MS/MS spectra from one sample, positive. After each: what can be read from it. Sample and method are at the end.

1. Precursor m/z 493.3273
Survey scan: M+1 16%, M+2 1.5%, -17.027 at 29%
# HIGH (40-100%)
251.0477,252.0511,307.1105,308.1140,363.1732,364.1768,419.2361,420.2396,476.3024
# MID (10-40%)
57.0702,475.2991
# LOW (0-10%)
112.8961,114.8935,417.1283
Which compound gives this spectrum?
Composition C28H47NO4P+; not identified further. What was isolated is the M+1 isotope of that ion. Elutes at 53 s. Collision energy 35.

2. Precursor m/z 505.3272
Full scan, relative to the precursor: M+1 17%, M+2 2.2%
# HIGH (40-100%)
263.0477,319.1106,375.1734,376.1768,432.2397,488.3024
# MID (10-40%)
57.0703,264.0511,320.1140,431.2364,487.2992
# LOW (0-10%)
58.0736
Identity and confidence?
Ion formula probably C29H47NO4P+. What was isolated is the M+1 isotope of that ion. Elutes at 53 s. Collision energy 35.

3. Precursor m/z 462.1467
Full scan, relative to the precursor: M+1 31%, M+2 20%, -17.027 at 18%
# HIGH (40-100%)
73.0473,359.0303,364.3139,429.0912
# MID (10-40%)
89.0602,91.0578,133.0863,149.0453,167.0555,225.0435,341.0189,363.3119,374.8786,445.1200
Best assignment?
Likely siloxane background ion. Estimated probability 0.95. Elutes at 53 s. Collision energy 35.

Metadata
Species: Vibrio cholerae
MS platform: Thermo Fusion Orbitrap
Study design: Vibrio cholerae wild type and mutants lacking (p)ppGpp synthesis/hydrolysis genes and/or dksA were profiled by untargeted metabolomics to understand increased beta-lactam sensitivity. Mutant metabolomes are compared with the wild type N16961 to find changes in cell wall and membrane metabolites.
Run details: material: bacterial cells; strain: N16961 background; method: hilic pos; sample source: Bacterial origin; factor: mutanat
Dataset: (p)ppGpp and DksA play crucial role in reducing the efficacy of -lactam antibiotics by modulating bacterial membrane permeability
